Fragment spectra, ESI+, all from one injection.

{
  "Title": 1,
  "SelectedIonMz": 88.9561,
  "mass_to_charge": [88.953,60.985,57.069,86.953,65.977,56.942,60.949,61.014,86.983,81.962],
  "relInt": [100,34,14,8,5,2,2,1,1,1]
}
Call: Likely inorganic or metal-containing ion. RT 576 s.

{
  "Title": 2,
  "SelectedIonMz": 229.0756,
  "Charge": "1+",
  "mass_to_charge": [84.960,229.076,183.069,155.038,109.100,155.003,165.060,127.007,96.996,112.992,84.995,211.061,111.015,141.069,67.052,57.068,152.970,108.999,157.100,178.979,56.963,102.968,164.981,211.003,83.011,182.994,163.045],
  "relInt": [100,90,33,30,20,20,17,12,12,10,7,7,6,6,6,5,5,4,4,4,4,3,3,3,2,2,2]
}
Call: Reads as calcium adduct ion (CaC9H17O4+). RT 567 s.

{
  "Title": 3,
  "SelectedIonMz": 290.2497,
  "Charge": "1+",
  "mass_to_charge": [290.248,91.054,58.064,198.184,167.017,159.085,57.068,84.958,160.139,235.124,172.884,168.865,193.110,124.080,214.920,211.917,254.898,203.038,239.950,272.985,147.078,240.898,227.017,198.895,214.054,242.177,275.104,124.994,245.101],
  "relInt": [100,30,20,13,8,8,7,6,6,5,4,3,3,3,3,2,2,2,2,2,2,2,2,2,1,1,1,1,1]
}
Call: Best ion formula, uncertain: C19H32NO+. RT 580 s.

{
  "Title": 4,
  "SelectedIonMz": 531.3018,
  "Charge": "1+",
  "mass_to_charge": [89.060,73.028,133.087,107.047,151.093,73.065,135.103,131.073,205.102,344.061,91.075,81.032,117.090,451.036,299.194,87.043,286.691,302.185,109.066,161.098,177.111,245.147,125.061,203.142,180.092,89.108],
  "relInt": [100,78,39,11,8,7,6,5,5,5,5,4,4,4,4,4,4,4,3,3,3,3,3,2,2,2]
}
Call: Best ion formula, uncertain: C23H47O13+. RT 564 s.
Candidates for C23H46O13 [M+H]+, with the chance of each: O=C(O)CCOCCOCCOCCOCCOCCOCCOCCOCCOCCOCCO: 0.11; O=COCCOCCOCCOCCOCCOCCOCCOCCOCCOCCOCCO (in silico): 0.07; COC(=O)COCCOCCOCCOCCOCCOCCOCCOCCOCCOCCO: 0.06; something else: 0.76
Peak assignments: 205.102 = C16H13+; 135.103 = C6H15O3+; 133.087 = C6H13O3+; 91.075 = C4H11O2+; 89.060 = C4H9O2+; 73.065 = C4H9O+; 73.028 = C3H5O2+

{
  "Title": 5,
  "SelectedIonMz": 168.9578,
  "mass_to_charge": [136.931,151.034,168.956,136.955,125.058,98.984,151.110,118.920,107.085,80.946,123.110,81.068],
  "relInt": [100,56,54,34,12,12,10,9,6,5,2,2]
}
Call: Likely inorganic or metal-containing ion. RT 589 s.

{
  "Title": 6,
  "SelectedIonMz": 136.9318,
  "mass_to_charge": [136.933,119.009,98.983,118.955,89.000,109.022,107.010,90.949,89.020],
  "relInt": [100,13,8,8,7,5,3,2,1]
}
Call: Likely inorganic or metal-containing ion. This scan alone may not settle the call. RT 567 s.

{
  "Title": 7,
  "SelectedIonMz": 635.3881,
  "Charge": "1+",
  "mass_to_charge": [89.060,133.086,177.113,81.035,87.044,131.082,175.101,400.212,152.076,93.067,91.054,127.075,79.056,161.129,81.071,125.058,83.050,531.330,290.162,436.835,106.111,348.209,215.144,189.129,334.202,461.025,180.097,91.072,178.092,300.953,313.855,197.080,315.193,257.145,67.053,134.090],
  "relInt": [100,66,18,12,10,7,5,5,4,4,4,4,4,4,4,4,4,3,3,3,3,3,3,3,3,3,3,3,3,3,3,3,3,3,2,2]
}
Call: [M+H]+ of C28H58O15, probably HO-PEG14-OH, OCCOCCOCCOCCOCCOCCOCCOCCOCCOCCOCCOCCOCCOCCO. This scan alone may not settle the call. RT 577 s.
Candidates for C28H58O15 [M+H]+, with the chance of each: HO-PEG14-OH, OCCOCCOCCOCCOCCOCCOCCOCCOCCOCCOCCOCCOCCOCCO: 0.77; something else: 0.23
Peak assignments: 177.113 = C8H17O4+ (*CCOCCOCCOCCO); 133.086 = C6H13O3+ (*CCOCCOCCO); 127.075 = C7H11O2+; 91.054 = C7H7+; 89.060 = C4H9O2+ (*CCOCCO); 87.044 = C4H7O2+

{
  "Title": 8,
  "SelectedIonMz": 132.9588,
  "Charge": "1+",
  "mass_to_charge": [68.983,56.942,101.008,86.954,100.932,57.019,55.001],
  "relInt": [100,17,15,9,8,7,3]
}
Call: Likely inorganic or metal-containing ion. RT 573 s.

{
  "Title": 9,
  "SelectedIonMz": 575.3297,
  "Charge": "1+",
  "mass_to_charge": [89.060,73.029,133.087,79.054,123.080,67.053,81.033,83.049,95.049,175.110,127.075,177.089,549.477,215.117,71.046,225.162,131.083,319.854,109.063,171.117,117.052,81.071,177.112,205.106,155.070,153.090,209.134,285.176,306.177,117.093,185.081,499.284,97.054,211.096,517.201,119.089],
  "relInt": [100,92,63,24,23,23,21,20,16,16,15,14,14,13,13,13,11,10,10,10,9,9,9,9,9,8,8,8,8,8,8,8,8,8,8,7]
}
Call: C25H51O14+; most likely C25H50O14 as [M+H]+. No structure assigned. This scan alone may not settle the call. RT 581 s.
Candidates for C25H50O14 [M+H]+, with the chance of each: O=COCCOCCOCCOCCOCCOCCOCCOCCOCCOCCOCCOCCO (in silico): 0.13; O=C(O)CCOCCOCCOCCOCCOCCOCCOCCOCCOCCOCCOCCO: 0.04; COC(=O)COCCOCCOCCOCCOCCOCCOCCOCCOCCOCCOCCO: 0.03; something else: 0.80
Peak assignments: 211.096 = C11H15O4+; 209.134 = C16H17+; 205.106 = C9H17O5+; 185.081 = C9H13O4+; 177.112 = C8H17O4+; 171.117 = C13H15+; 155.070 = C8H11O3+; 153.090 = C9H13O2+; 133.087 = C6H13O3+; 127.075 = C7H11O2+; 123.080 = C8H11O+; 95.049 = C6H7O+; 89.060 = C4H9O2+; 83.049 = C5H7O+; 81.071 = C6H9+; 81.033 = C5H5O+; 79.054 = C6H7+; 73.029 = C3H5O2+

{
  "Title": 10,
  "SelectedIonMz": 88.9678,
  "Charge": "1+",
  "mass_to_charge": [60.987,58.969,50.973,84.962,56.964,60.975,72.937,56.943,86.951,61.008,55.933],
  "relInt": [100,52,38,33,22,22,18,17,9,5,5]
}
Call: Likely inorganic or metal-containing ion. RT 591 s.

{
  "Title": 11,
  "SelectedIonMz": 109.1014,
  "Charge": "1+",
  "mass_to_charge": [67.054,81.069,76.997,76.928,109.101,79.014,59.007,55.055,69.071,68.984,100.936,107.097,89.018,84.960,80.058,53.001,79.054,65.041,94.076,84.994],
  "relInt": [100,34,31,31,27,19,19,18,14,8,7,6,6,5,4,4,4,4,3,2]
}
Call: C8H13+; most likely C8H14O as [M+H-H2O]+. No structure assigned. This scan alone may not settle the call. RT 567 s.
Peak assignments: 81.069 = C6H9+ loss of C2H4; 79.054 = C6H7+ loss of C2H6; 69.071 = C5H9+ loss of C3H4; 67.054 = C5H7+ loss of C3H6; 55.055 = C4H7+ loss of C4H6

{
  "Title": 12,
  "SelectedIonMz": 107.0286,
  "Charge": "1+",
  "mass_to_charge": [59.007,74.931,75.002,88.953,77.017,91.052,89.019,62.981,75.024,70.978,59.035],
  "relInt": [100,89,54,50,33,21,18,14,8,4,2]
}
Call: Losses from the precursor: CH2O to 77.017, CH4O to 75.002. No formula scored well. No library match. RT 570 s.

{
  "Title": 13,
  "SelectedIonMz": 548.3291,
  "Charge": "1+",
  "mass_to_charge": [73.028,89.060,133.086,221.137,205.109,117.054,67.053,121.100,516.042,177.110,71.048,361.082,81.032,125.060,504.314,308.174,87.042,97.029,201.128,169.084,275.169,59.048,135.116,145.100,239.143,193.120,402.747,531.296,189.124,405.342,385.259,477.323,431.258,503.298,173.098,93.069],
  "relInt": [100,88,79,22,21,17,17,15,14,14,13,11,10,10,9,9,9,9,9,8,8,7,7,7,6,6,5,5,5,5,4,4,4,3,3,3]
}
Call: Best ion formula, uncertain: C23H50NO13+. RT 566 s.
Peak assignments: 385.259 = C21H37O6+; 239.143 = C17H19O+; 221.137 = C10H21O5+; 201.128 = C14H17O+; 135.116 = C10H15+; 133.086 = C6H13O3+; 125.060 = C7H9O2+; 117.054 = C5H9O3+; 97.029 = C5H5O2+; 89.060 = C4H9O2+; 73.028 = C3H5O2+; 59.048 = C3H7O+

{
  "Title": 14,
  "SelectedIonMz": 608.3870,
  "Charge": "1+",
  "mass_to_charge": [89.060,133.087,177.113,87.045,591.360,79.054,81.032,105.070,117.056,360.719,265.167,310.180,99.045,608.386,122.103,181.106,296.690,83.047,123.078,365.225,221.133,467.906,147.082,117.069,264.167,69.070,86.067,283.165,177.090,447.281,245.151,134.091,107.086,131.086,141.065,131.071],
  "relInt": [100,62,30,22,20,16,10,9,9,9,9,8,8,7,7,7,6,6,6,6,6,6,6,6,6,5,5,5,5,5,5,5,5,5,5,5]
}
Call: [M+NH4]+ of C26H54O14; best candidate, uncertain: HO-PEG13-OH, OCCOCCOCCOCCOCCOCCOCCOCCOCCOCCOCCOCCOCCO. RT 563 s.
Candidates for C26H54O14 [M+NH4]+, with the chance of each: HO-PEG13-OH, OCCOCCOCCOCCOCCOCCOCCOCCOCCOCCOCCOCCOCCO: 0.59; CC(C)(CO)COCCOCCOCCOCCOC(CO)(CO)OCCOCCOCCOCCOCCO: 0.04; something else: 0.37
Peak assignments: 608.386 = C26H58NO14+ (precursor); 591.360 = C26H55O14+ loss of NH3; 310.180 = C20H24NO2+; 265.167 = C12H25O6+; 221.133 = C17H17+; 177.113 = C8H17O4+; 147.082 = C10H11O+; 133.087 = C6H13O3+; 131.086 = C10H11+; 131.071 = C6H11O3+; 117.069 = C9H9+; 117.056 = C5H9O3+; 107.086 = C8H11+; 105.070 = C8H9+; 99.045 = C5H7O2+; 89.060 = C4H9O2+; 87.045 = C4H7O2+; 79.054 = C6H7+; 69.070 = C5H9+

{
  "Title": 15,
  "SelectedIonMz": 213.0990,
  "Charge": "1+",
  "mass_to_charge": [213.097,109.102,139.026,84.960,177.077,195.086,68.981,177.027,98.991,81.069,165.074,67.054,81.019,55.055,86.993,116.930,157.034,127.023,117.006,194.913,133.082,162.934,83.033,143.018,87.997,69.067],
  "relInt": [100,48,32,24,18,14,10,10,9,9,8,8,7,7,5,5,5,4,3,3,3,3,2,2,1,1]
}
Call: Best ion formula, uncertain: C7H17O7+. This scan alone may not settle the call. RT 568 s.

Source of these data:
Sample origin: Mus musculus
Instrument: 6545 Q-TOF LC/MS
Preparation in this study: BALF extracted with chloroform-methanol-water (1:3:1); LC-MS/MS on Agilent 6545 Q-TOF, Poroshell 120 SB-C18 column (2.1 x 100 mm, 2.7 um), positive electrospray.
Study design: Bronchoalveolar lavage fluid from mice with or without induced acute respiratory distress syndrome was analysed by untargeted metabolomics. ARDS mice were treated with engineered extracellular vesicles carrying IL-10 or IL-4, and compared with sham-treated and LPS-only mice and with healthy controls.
Treatment: IL-4 engineered extracellular vesicles
Latitude and longitude as deposited: 40.00 N, 83.02 W
Health: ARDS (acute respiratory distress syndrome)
Material: bronchoalveolar lavage fluid
Extract: chloroform-methanol-water (1:3:1)
Project: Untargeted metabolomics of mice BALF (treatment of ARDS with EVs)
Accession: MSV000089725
